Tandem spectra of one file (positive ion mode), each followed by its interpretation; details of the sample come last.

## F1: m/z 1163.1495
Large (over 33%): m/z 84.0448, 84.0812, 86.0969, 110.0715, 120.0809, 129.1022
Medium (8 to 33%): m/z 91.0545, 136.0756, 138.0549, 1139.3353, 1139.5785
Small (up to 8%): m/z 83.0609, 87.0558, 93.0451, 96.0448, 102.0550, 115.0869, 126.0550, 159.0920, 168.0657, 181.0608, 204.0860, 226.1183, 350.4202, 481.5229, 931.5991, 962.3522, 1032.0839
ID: Fragments with one fitting formula: 120.0809 C8H10N+, 110.0715 C5H8N3+, 86.0969 C5H12N+, 84.0812 C5H10N+, 84.0448 C4H6NO+. Retention time: 6.2 min.

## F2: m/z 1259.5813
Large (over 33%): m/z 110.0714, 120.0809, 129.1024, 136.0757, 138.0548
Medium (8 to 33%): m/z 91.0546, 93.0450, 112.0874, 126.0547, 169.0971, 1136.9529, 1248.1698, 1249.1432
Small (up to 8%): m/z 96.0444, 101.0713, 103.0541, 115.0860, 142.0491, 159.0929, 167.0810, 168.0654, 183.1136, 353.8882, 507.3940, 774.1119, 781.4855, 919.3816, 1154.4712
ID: Fragments with one fitting formula: 120.0809 C8H10N+, 110.0714 C5H8N3+, 101.0713 C4H9N2O+, 93.0450 C5H5N2+, 91.0546 C7H7+. Retention time: 6.2 min.

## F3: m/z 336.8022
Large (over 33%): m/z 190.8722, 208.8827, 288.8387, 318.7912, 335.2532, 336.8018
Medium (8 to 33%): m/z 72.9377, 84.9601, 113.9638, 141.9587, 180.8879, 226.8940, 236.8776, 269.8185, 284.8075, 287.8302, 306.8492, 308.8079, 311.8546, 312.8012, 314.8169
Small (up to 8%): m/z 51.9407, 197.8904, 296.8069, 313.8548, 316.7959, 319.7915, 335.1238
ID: Reads as inorganic or metal-containing ion. Confidence 0.80. Retention time: 6.5 min.

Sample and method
Organism: Mus musculus
MS platform: Q Exactive
This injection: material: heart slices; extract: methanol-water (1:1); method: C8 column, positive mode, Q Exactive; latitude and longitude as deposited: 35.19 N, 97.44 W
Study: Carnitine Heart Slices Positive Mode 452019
